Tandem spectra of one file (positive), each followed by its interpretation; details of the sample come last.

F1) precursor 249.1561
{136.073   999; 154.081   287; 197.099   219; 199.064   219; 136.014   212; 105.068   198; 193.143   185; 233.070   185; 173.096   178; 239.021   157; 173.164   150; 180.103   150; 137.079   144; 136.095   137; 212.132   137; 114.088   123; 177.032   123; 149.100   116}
Composition C12H22N2NaO2+; not identified further. A better scan would help confirm this. tR 1.4 min.
Peaks: 136.073 C6H11NNaO+; 173.096 C10H14NaO+ loss of C2H8N2O; 173.164 C9H21N2O+ loss of C3HNaO; 180.103 C10H14NO2+ loss of C2H8NNa

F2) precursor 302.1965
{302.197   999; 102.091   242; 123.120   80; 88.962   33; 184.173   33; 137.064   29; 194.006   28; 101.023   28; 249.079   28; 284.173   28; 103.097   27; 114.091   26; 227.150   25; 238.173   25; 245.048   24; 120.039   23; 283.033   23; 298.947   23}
Best ion formula, uncertain: C15H28NO5+. tR 1.4 min.
Ranked candidates for C15H27NO5 [M+H]+: CCON1C(C)(C)CC(OC(=O)CCC(=O)O)CC1(C)C: 0.14; CC1(C)CC(OC(=O)CCC(=O)O)CC(C)(C)N1CCO: 0.11; not listed: 0.75
Peaks: 101.023 C4H5O3+; 102.091 C5H12NO+; 114.091 C6H12NO+; 302.197 C15H28NO5+ precursor

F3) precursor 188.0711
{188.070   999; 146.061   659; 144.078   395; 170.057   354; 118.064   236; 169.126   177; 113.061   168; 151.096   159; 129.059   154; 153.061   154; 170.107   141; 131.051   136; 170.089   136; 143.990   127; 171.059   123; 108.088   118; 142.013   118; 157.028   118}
Composition C11H10NO2+; not identified further. tR 1.1 min.

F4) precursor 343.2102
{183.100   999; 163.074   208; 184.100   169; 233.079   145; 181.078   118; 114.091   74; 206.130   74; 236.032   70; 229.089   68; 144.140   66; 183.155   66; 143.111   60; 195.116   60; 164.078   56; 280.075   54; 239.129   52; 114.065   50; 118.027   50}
Composition C16H32NaO6+; not identified further. A better scan would help confirm this. tR 1.4 min.

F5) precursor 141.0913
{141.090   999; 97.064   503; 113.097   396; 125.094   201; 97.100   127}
Likely formula C8H12O2 ([M+H]+, ion C8H13O2+). tR 1.7 min.
Peaks: 97.064 C6H9O+ loss of C2H4O; 97.100 C7H13+ loss of CO2; 113.097 C7H13O+ loss of CO; 141.090 C8H13O2+ precursor

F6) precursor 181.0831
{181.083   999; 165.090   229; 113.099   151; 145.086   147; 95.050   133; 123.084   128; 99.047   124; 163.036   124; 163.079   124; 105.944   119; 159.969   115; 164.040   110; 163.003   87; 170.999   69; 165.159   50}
Composition C8H14NaO3+; not identified further. Another ion of the same compound would help confirm this. tR 1.7 min.

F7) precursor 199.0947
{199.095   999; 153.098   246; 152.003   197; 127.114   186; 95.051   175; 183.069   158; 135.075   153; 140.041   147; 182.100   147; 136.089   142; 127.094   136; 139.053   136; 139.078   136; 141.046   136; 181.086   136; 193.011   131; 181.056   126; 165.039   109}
Best ion formula, uncertain: C10H15O4+. A better scan would help confirm this. Much of the strong signal is not assigned to this ion. tR 1.1 min.

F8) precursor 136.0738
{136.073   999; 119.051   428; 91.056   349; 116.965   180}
Best ion formula, uncertain: C6H11NNaO+. A better scan would help confirm this. tR 1.4 min.

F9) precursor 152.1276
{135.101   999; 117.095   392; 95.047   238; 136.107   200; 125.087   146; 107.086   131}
Composition C6H18NO3+; not identified further. A better scan would help confirm this. tR 1.0 min.

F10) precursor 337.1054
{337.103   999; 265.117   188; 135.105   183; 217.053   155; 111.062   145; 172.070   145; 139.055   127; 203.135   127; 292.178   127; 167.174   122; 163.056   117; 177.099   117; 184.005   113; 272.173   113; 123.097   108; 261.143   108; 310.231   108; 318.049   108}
Best ion formula, uncertain: C18H18NaO5+. Another ion of the same compound would help confirm this. tR 0.9 min.

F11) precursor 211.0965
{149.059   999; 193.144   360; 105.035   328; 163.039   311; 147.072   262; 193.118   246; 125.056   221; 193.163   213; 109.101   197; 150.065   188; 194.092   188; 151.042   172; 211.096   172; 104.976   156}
Likely formula C11H14O4 ([M+H]+, ion C11H15O4+). tR 1.3 min.
Ranked candidates for C11H14O4 [M+H]+: 2-(2-Hydroxyethoxy)ethyl benzoate, O=C(OCCOCCO)c1ccccc1: 0.46; not listed: 0.54
Peaks: 105.035 C7H5O+; 109.101 C8H13+; 149.059 C9H9O2+ loss of C2H6O2; 163.039 C9H7O3+ loss of C2H8O; 211.096 C11H15O4+ precursor

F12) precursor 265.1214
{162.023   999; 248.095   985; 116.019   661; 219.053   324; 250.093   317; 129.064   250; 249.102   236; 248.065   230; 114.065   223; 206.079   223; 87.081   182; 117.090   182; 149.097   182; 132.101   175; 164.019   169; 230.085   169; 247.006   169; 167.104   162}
Best ion formula, uncertain: C10H21N2O4S+. A better scan would help confirm this. tR 1.0 min.
Peaks: 87.081 C5H11O+; 117.090 C6H13O2+; 132.101 C6H14NO2+; 162.023 C5H8NO3S+; 167.104 C5H15N2O4+ loss of C5H6S; 230.085 C10H16NO3S+ loss of H2O + NH3; 248.095 C10H18NO4S+ loss of NH3

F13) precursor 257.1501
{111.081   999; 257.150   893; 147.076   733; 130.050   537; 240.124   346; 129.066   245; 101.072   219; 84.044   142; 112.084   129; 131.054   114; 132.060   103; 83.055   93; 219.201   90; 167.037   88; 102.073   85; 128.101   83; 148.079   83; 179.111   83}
Likely formula C12H20N2O4 ([M+H]+, ion C12H21N2O4+). Class: Carboxylic acids and derivatives. tR 1.9 min.
Ranked candidates for C12H20N2O4 [M+H]+: N(2)-[(2E)-3-methylhex-2-enoyl]-glutamine, CCCC(C)=CC(=O)NC(CCC(N)=O)C(=O)O: 0.30; 5-amino-2-(hept-2-enoylamino)-5-oxopentanoic acid, CCCCC=CC(=O)NC(CCC(N)=O)C(=O)O (in silico): 0.03; not listed: 0.67
Peaks: 84.044 C4H6NO+; 101.072 C4H9N2O+; 111.081 C7H11O+; 129.066 C5H9N2O2+; 130.050 C5H8NO3+; 147.076 C5H11N2O3+; 240.124 C12H18NO4+ loss of NH3; 257.150 C12H21N2O4+ precursor

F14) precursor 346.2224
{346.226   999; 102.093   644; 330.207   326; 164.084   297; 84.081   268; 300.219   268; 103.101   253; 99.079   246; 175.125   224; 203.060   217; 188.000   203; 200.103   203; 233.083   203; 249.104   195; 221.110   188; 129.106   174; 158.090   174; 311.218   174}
Precursor loses CH2O2 to 300.219. Fragments with one fitting formula: 84.081 C5H10N+. No formula scored well. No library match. tR 1.8 min.

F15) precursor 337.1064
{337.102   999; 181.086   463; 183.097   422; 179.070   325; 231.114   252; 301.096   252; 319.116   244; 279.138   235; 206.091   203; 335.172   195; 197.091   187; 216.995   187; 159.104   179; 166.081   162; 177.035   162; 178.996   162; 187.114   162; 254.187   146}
Best ion formula, uncertain: C18H18NaO5+. Another ion of the same compound would help confirm this. tR 1.6 min.

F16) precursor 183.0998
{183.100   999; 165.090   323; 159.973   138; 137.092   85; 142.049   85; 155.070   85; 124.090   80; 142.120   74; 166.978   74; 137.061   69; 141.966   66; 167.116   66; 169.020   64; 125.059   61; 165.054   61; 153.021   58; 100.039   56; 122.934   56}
Best ion formula, uncertain: C8H16NaO3+. A better scan would help confirm this. tR 1.6 min.

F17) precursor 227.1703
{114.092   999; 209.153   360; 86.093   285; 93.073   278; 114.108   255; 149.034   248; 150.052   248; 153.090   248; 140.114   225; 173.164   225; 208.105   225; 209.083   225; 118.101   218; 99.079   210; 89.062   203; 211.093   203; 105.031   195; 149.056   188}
Possibly a dimer of the ion at 114.092. No formula scored well. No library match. tR 1.3 min.

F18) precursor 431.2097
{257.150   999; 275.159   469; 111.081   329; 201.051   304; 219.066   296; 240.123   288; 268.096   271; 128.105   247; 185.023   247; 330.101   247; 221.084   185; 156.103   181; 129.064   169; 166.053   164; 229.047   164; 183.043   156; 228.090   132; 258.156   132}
No formula scored well. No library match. tR 1.9 min.

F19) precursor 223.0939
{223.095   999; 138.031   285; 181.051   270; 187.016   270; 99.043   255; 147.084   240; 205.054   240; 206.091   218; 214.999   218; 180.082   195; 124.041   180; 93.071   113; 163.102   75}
Best ion formula, uncertain: C10H16NaO4+. Another ion of the same compound would help confirm this. tR 1.8 min.

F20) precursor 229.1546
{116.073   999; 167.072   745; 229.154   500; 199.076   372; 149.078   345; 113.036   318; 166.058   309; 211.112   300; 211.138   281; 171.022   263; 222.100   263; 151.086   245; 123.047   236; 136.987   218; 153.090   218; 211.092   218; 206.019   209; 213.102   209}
Best ion formula, uncertain: C11H21N2O3+. A better scan would help confirm this. Much of the strong signal is not assigned to this ion. tR 1.7 min.

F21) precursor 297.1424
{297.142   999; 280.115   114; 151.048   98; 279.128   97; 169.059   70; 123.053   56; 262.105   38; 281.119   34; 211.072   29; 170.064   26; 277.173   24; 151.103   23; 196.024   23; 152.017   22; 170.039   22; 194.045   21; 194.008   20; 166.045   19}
Best ion formula, uncertain: C12H22N2NaO5+. A better scan would help confirm this. tR 1.9 min.

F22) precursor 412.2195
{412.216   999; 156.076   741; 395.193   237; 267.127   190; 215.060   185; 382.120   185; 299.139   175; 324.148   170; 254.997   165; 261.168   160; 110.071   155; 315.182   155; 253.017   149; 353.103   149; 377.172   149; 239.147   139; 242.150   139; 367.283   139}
Precursor loses NH3 to 395.193. Formula candidates: C17H34NO10+ 0.23. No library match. tR 1.7 min.

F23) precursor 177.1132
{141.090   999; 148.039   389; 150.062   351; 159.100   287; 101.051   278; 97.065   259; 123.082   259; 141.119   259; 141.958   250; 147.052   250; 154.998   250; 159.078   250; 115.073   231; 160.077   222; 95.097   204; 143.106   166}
Composition C8H17O4+; not identified further. A better scan would help confirm this. Much of the strong signal is not assigned to this ion. tR 1.0 min.

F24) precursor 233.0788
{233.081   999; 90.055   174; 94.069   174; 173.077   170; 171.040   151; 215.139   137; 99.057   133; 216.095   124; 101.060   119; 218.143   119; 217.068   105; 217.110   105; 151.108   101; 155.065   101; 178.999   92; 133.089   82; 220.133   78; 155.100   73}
Best ion formula, uncertain: C11H14NaO4+. Another ion of the same compound would help confirm this. tR 1.7 min.

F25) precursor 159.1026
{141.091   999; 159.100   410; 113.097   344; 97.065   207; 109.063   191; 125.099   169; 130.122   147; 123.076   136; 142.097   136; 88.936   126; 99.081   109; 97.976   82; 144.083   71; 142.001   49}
Likely formula C8H14O3 ([M+H]+, ion C8H15O3+). tR 1.7 min.
Peaks: 97.065 C6H9O+ loss of C2H6O2; 99.081 C6H11O+ loss of C2H4O2; 109.063 C7H9O+ loss of CH6O2; 113.097 C7H13O+ loss of CH2O2; 141.091 C8H13O2+ loss of H2O

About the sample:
Organism or sample type: Homo sapiens
Mass spectrometer: maXis
Run details: material: skin swab, armpit; clinical group: healthy; time: Week 11; method: reverse phase C18, positive ESI, Maxis Impact II
Dataset: Lululemon clothes study
